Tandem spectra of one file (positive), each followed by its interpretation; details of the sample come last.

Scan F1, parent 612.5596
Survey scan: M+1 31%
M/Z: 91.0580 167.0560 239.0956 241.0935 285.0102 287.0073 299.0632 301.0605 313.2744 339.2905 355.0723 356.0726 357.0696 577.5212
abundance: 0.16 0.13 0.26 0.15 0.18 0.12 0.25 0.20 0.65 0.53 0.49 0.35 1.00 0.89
Ion formula probably C37H74NO5+. Much of the strong signal is not assigned to this ion. Observed at 978 s. Collision energy 25.

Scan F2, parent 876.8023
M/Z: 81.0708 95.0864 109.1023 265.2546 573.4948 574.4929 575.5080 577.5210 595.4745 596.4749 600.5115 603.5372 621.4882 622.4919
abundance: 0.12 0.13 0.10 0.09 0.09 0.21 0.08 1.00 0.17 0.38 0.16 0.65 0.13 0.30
Ion formula probably C55H106NO6+. The spectrum may be mixed. Observed at 969 s. Collision energy 25.

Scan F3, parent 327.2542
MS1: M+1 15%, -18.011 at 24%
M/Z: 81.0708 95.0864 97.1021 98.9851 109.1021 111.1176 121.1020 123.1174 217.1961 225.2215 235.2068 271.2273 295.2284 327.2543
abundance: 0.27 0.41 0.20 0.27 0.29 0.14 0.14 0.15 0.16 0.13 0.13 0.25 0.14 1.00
The ion is C19H35O4+. A better scan would help confirm this. Confidence 0.95. Observed at 972 s. Collision energy 25.
Fragment ions: 327.2543 C19H35O4+ precursor; 295.2284 C18H31O3+; 235.2068 C16H27O+; 217.1961 C16H25+; 123.1174 C9H15+; 121.1020 C9H13+; 111.1176 C8H15+; 109.1021 C8H13+; 97.1021 C7H13+; 95.0864 C7H11+; 81.0708 C6H9+

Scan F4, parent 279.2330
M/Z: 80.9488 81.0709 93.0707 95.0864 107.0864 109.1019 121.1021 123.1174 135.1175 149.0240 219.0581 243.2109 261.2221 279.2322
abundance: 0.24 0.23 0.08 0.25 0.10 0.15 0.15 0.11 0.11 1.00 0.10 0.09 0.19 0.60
The ion is C18H31O2+. The spectrum may be mixed. Observed at 970 s. Collision energy 25.

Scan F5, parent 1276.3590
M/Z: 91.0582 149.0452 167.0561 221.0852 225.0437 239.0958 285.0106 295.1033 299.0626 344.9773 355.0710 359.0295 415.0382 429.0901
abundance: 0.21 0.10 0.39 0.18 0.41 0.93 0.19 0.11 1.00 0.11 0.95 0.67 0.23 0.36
Likely siloxane background ion. Confidence 0.95. Observed at 969 s. Collision energy 25.

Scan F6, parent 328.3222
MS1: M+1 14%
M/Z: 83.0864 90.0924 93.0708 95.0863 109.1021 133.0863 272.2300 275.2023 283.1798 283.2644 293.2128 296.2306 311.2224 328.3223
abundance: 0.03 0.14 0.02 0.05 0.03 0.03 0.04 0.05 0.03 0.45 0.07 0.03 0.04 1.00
The ion is C20H42NO2+. Observed at 971 s. Collision energy 25.

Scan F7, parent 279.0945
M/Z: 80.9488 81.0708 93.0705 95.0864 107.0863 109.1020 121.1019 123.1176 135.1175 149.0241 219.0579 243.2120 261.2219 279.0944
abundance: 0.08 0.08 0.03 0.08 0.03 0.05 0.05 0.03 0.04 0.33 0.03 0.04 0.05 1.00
Ion formula probably C18H16OP+. A better scan would help confirm this. The spectrum may be mixed. Observed at 971 s. Collision energy 25.

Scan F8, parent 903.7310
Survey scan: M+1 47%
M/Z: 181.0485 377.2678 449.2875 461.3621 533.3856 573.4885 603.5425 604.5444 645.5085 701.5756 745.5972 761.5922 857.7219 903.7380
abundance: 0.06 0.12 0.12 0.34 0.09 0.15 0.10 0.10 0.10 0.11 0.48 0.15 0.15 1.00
Unassigned. Observed at 979 s. Collision energy 25.

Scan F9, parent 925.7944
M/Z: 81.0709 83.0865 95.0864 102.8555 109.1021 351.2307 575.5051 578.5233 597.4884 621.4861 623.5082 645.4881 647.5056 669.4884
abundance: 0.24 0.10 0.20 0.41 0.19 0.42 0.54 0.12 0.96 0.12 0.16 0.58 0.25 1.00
Ion formula probably C58H103N2O6+. The selected precursor is its M+2 isotope peak. Confidence 0.69. The spectrum may be mixed. Observed at 974 s. Collision energy 25.

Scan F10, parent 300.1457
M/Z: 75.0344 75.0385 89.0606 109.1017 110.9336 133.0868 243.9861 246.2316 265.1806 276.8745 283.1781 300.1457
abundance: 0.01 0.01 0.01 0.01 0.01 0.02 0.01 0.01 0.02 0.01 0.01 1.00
Ion formula probably C14H22NO6+. This spectrum alone may not be enough to confirm it. Observed at 981 s. Collision energy 25.

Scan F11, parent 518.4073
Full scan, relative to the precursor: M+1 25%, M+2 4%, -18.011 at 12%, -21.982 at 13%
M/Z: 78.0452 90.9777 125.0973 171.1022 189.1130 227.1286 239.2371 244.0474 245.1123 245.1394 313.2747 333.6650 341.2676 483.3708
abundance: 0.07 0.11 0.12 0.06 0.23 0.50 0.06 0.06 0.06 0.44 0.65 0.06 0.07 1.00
Ion formula probably C28H56NO7+. This spectrum alone may not be enough to confirm it. Observed at 978 s. Collision energy 25.

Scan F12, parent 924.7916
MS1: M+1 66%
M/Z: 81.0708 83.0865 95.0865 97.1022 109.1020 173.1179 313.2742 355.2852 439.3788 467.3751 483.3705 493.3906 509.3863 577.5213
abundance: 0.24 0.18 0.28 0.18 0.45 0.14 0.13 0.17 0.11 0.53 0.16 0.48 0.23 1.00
Ion formula probably C58H103N2O6+. The selected precursor is its M+1 isotope peak. Confidence 0.73. Observed at 980 s. Collision energy 25.

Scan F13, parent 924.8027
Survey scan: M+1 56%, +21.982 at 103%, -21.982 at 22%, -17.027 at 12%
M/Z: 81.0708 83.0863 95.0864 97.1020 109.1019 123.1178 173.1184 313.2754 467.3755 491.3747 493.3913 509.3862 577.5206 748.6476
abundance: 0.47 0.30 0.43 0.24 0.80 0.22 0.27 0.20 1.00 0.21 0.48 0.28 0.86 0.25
Ion C59H106NO6+, likely [M+NH4]+ of C59H102O6; structure open. A better scan would help confirm this. Confidence 0.75. Observed at 972 s. Collision energy 25.
Fragment ions: 509.3862 C30H53O6+; 493.3913 C30H53O5+; 467.3755 C28H51O5+; 313.2754 C19H37O3+; 173.1184 C9H17O3+; 123.1178 C9H15+; 109.1019 C8H13+; 97.1020 C7H13+; 95.0864 C7H11+; 83.0863 C6H11+; 81.0708 C6H9+

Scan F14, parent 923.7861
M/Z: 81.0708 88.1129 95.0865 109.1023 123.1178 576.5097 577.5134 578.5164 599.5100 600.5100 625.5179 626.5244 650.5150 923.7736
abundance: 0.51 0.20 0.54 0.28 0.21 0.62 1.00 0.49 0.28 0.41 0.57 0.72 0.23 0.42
Low-mass fragments fit 123.1178 C9H15+, 109.1023 C8H13+, 95.0865 C7H11+, 88.1129 C5H14N+, 81.0708 C6H9+. Observed at 974 s. Collision energy 25.

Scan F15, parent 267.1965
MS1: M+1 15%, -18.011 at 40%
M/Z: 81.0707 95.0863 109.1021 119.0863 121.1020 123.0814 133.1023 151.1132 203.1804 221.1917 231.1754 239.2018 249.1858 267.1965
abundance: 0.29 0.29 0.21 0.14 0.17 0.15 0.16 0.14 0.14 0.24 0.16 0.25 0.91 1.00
The ion is C16H27O3+. Confidence 1.00. Observed at 976 s. Collision energy 25.
Fragment ions: 267.1965 C16H27O3+ precursor; 239.2018 C15H27O2+; 231.1754 C16H23O+; 221.1917 C15H25O+; 203.1804 C15H23+; 151.1132 C10H15O+; 133.1023 C10H13+; 123.0814 C8H11O+; 121.1020 C9H13+; 119.0863 C9H11+; 109.1021 C8H13+; 95.0863 C7H11+; 81.0707 C6H9+

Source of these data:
Organism: Mus musculus
Acquired on: Thermo Q Exactive Plus Orbitrap
Method: positive mode, reversed phase C18
Genotype: wild type
Treatment: normal diet
Material: liver
Time: 16 weeks
Run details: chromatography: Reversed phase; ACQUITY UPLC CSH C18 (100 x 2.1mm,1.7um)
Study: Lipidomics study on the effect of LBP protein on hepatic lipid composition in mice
